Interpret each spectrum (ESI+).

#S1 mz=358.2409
Abundant: m/z 303.1496 / 119.0860 [C9H11+] / 57.0708 [C4H9+] / 60.0452 / 340.3578
Less abundant: m/z 95.0862 [C7H11+] / 109.1017 [C8H13+] / 71.0863 [C5H11+] / 83.0862 [C6H11+] / 323.0179 / 81.0706 [C6H9+] / 91.0541 [C7H7+] / 123.1172 [C9H15+] / 69.0707 [C5H9+] / 288.1261 / 97.1018 [C7H13+] / 57.0344 [C3H5O+] / 85.1019 [C6H13+] / 174.0917 / 67.0551 [C5H7+] / 80.0502 / 121.1015 [C9H13+] / 335.1385 / 107.0858 [C8H11+]
Low abundance: m/z 275.1531 / 55.0550 [C4H7+] / 310.3480 / 156.1386 [C9H18NO+]
Which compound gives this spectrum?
The ion is C19H36NO3S+. Estimated probability 0.93. Eluted at 32.6 min.

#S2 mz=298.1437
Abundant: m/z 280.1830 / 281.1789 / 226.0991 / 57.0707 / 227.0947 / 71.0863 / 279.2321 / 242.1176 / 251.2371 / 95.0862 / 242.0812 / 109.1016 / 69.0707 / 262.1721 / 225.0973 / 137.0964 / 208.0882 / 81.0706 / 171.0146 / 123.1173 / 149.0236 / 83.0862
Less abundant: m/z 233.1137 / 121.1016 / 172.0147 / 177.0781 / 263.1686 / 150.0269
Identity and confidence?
Tentative composition C18H20NO3+. Eluted at 32.6 min.

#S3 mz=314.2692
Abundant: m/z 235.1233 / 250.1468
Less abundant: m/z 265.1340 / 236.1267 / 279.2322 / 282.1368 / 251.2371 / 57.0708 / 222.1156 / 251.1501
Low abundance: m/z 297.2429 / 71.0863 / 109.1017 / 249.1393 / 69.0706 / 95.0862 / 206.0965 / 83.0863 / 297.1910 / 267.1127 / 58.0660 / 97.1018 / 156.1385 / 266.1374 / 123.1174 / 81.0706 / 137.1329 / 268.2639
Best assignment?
Tentative composition C18H36NO3+. Much of the strong signal is not assigned to this ion. Eluted at 32.6 min.

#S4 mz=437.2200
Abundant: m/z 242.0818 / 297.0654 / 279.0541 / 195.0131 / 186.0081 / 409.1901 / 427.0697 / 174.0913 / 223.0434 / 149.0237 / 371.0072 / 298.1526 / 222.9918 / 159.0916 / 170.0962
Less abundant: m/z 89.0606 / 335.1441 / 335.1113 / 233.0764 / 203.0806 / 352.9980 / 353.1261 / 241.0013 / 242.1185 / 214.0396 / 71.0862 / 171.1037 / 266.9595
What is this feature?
Mass differences fit C2H4 to 409.1901. Fragments with one fitting formula: 89.0606 C4H9O2+, 71.0862 C5H11+. Eluted at 32.6 min.

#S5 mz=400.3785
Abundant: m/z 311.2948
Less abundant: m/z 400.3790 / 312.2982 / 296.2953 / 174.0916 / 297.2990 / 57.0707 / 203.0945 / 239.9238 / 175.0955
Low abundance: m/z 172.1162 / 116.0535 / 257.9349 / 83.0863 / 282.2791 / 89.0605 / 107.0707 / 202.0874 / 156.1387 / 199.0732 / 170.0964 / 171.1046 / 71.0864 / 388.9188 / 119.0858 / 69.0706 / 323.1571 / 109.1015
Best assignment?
Tentative formulas, best first: C24H50NO3+ (58% of fragment height). The first would be C24H49NO3 as [M+H]+. Assuming C24H50NO3+: peaks explained: 311.2948 C20H39O2+, 296.2953 C19H38NO+, 57.0707 C4H9+. Eluted at 32.6 min.

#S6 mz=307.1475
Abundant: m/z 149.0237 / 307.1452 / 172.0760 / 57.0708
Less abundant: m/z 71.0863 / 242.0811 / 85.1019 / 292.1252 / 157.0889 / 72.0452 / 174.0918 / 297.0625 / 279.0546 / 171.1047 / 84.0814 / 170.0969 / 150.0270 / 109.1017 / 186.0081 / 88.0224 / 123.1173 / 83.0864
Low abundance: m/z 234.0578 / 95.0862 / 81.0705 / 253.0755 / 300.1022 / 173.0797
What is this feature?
Fragments with one fitting formula: 123.1173 C9H15+, 109.1017 C8H13+, 85.1019 C6H13+, 84.0814 C5H10N+, 83.0864 C6H11+, 72.0452 C3H6NO+, 71.0863 C5H11+, 57.0708 C4H9+. Eluted at 32.6 min.

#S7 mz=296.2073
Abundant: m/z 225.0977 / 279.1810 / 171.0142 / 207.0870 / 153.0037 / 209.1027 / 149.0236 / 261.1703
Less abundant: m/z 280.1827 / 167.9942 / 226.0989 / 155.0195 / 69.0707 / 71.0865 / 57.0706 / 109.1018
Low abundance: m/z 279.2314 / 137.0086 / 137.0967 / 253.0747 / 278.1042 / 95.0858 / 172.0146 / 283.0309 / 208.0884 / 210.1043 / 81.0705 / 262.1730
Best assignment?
Tentative composition C13H30NO6+. This spectrum alone may not be enough to confirm it. Much of the strong signal is not assigned to this ion. Eluted at 32.6 min.

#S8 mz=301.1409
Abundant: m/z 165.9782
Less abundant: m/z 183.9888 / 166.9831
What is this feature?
The ion is C16H22NaO4+. Another ion of the same compound would help confirm this. Eluted at 32.6 min.

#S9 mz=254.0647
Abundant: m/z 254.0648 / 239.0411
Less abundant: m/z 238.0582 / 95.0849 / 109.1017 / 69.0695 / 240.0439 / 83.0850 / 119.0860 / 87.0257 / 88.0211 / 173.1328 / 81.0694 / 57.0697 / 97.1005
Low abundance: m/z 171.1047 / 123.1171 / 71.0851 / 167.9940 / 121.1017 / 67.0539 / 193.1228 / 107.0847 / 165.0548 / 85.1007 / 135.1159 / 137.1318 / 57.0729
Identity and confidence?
Fragments with one fitting formula: 69.0695 C5H9+, 57.0697 C4H9+. Tentative formulas, best first: C15H12NOS+ (33% of fragment height). Eluted at 32.6 min.

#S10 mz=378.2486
Abundant: m/z 129.0186 [C5H5O4+] / 185.0813 [C9H13O4+] / 266.9594 / 242.9442 / 297.0275 / 149.0236 [C8H5O3+]
Less abundant: m/z 57.0707 [C4H9+] / 226.9490 / 203.0945 [C12H13NO2+•] / 222.9698 / 248.9481 / 174.0918 / 157.0136 [C6H5O5+] / 116.0532 / 171.1051 / 123.0810 [C8H11O+] / 172.1165 / 281.0327 / 95.0862 [C7H11+] / 265.9622 / 315.0378
Low abundance: m/z 260.9545 / 123.1173 [C9H15+] / 160.0759 [C10H10NO+] / 71.0862 [C5H11+] / 121.1016 [C9H13+] / 204.9586 / 238.9635
Best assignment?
Tentatively Tributyl citrate, CCCCOC(=O)CC(O)(CC(=O)OCCCC)C(=O)OCCCC (C18H32O7, [M+NH4]+). Estimated probability 0.57. Eluted at 32.6 min.
Structure candidates for C18H32O7 [M+NH4]+, most likely first: Tributyl citrate, CCCCOC(=O)CC(O)(CC(=O)OCCCC)C(=O)OCCCC: 0.57; tris(2-methylpropyl) 2-hydroxypropane-1,2,3-tricarboxylate, CC(C)COC(=O)CC(O)(CC(=O)OCC(C)C)C(=O)OCC(C)C: 0.07; 2-(2-dodecoxy-2-oxoethyl)-2-hydroxybutanedioic acid, CCCCCCCCCCCCOC(=O)CC(O)(CC(=O)O)C(=O)O: 0.03; not listed: 0.33

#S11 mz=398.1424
Abundant: m/z 174.0917 / 170.0967 / 234.0587 [C12H12NO2S+] / 202.0865 [C12H12NO2+]
Less abundant: m/z 203.0942 [C12H13NO2+•] / 171.1045 / 296.2952 / 146.0967 [C10H12N+] / 186.0916 [C12H12NO+] / 160.0760 [C10H10NO+] / 175.0955 / 57.0708 [C4H9+] / 131.0495 [C9H7O+] / 199.0734 / 172.0761 [C11H10NO+] / 184.0760 [C12H10NO+] / 72.0452 [C3H6NO+]
Low abundance: m/z 83.0863 [C6H11+] / 159.0682 / 187.0630 / 101.0968 [C6H13O+] / 120.0812 / 133.0651 / 206.0641 / 131.0732 / 159.0446 / 132.0814 / 109.1018
Best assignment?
Likely formula C22H23NO4S ([M+H]+, ion C22H24NO4S+). Estimated probability 0.79. Eluted at 32.6 min.

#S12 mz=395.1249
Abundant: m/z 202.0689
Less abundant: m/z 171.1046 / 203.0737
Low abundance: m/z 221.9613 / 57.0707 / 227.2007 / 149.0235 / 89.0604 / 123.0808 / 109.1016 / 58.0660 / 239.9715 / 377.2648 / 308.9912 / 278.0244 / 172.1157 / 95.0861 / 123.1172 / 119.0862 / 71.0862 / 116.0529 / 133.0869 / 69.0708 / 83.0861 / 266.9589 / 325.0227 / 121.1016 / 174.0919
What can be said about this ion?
Tentative formulas, best first: C16H24N2NaO6S+ (90% of fragment height). Eluted at 32.6 min.

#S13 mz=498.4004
Abundant: m/z 89.0604 [C4H9O2+] / 133.0863 [C6H13O3+] / 305.1324
Less abundant: m/z 177.1127 [C8H17O4+] / 85.1019 [C6H13+] / 71.0863 [C5H11+] / 174.0918 / 234.0586 / 327.2020 [C14H31O8+] / 88.0223
Low abundance: m/z 87.0447 [C4H7O2+] / 167.9943 / 170.0973 / 283.1761 / 90.0637 / 227.2008 / 81.0707 / 95.0860 / 121.1017 / 83.0862 / 239.1498 / 123.0810 / 134.0899 / 99.1176 / 155.1802 / 171.1386 / 97.1017 / 171.1044
What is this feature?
Tentatively CCCCCCCCCCCOCCOCCOCCOCCOCCOCCOCCO or a related isomer (C25H52O8, [M+NH4]+). Likely class: Organooxygen compounds. Estimated probability 0.52. Eluted at 32.7 min.
Structure candidates for C25H52O8 [M+NH4]+, most likely first: CCCCCCCCCCCOCCOCCOCCOCCOCCOCCOCCO: 0.52; not listed: 0.48

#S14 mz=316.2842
Abundant: m/z 88.0764 / 255.2321 [C16H31O2+ (loss of C2H7NO)] / 106.0869 / 57.0708 [C4H9+] / 235.1231 / 174.0919
Less abundant: m/z 69.0707 [C5H9+] / 203.0943 / 171.1049 / 109.1018 [C8H13+] / 83.0863 [C6H11+] / 316.2870 [C18H38NO3+ (precursor)] / 97.1020 [C7H13+] / 95.0861 [C7H11+] / 71.0863 [C5H11+] / 202.0691 / 172.0758 / 83.0737 / 237.1295 / 250.1465 / 172.1158 / 111.1173 [C8H15+] / 123.1173 [C9H15+] / 70.0658 / 170.0969 / 81.0707 [C6H9+] / 299.2042 / 116.0536
What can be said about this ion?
Tentative composition C18H38NO3+. Estimated probability 0.83. Eluted at 32.7 min.

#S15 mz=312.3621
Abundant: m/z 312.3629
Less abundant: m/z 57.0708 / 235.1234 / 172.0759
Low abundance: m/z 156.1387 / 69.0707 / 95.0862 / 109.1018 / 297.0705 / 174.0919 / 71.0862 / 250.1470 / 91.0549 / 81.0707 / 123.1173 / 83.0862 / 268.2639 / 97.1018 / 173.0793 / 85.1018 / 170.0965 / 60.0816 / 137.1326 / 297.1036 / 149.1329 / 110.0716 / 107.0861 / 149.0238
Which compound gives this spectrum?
Fragments with one fitting formula: 110.0716 C5H8N3+, 109.1018 C8H13+, 107.0861 C8H11+, 97.1018 C7H13+, 95.0862 C7H11+, 91.0549 C7H7+, 85.1018 C6H13+, 83.0862 C6H11+, 81.0707 C6H9+, 71.0862 C5H11+, 69.0707 C5H9+, 60.0816 C3H10N+, 57.0708 C4H9+. Eluted at 32.7 min.

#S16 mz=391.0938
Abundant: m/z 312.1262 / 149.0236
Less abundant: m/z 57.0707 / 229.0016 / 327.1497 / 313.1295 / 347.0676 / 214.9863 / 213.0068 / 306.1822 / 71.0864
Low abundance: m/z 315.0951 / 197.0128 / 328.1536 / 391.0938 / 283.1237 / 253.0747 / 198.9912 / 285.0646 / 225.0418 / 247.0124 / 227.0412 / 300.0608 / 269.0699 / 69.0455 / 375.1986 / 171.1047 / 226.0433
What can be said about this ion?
Fragments with one fitting formula: 71.0864 C5H11+, 57.0707 C4H9+. Eluted at 32.7 min.

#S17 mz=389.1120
Abundant: m/z 223.0641 / 225.0433 [C13H7NO3+•] / 299.0623 / 57.0707 [C4H9+] / 167.0558 / 306.1820
Less abundant: m/z 110.0718 / 149.0452 / 174.0915 / 300.0625 / 172.1159 / 224.0645 / 227.0227 / 171.1041 / 375.1995 / 226.0442 / 285.0100 / 203.0948 / 281.0521 / 116.0530 / 203.0764 / 91.0580 / 206.1034 / 170.0970
Low abundance: m/z 343.1215 / 202.0871 [C12H12NO2+] / 234.0592 / 89.0605
Which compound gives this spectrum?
Tentative composition C20H16F3N2O3+. Estimated probability 0.66. Eluted at 32.7 min.

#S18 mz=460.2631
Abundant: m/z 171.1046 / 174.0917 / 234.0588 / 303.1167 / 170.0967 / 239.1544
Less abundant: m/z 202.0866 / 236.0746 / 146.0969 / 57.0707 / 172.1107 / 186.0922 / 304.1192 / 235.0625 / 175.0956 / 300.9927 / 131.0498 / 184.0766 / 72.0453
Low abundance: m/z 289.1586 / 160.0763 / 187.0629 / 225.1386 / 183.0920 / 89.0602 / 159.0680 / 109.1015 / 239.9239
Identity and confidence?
Fragments with one fitting formula: 146.0969 C10H12N+, 72.0453 C3H6NO+, 57.0707 C4H9+. Tentative formulas, best first: C25H38N3O3S+ (86% of fragment height). Eluted at 32.7 min.

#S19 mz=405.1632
Abundant: m/z 405.1642 [C24H25N2O2S+ (precursor)] / 171.1046 / 170.0967 / 186.0376 [C11H8NS+] / 234.0590 [C12H12NO2S+] / 282.1282 [C21H16N+]
Less abundant: m/z 296.1439 [C22H18N+] / 326.1779 / 223.0639 [C14H9NO2+•] / 202.0693 [C12H12NS+] / 299.0620 / 267.1042 / 225.0438 / 203.0763 / 57.0708 [C4H9+] / 311.1541 / 325.1698 / 174.0912 / 281.1203 / 203.0949 / 324.1632
Low abundance: m/z 227.2015 / 89.0605 / 169.0891 / 335.1381 / 172.1082 / 167.0557 / 248.1082 [C17H14NO+]
Annotation?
Tentatively Cc1ccc(C)n1-c1ccc(S(=O)(=O)c2ccc(-n3c(C)ccc3C)cc2)cc1 (C24H24N2O2S, [M+H]+). Estimated probability 0.69. Eluted at 32.7 min.
Structure candidates for C24H24N2O2S [M+H]+, most likely first: Cc1ccc(C)n1-c1ccc(S(=O)(=O)c2ccc(-n3c(C)ccc3C)cc2)cc1: 0.69; not listed: 0.31

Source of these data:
Source given for the study: environmental samples
Study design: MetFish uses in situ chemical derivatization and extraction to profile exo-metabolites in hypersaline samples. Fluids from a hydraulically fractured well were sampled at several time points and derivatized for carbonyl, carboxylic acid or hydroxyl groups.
Material: fracking fluid
Method: amino acid targeted analysis
Study: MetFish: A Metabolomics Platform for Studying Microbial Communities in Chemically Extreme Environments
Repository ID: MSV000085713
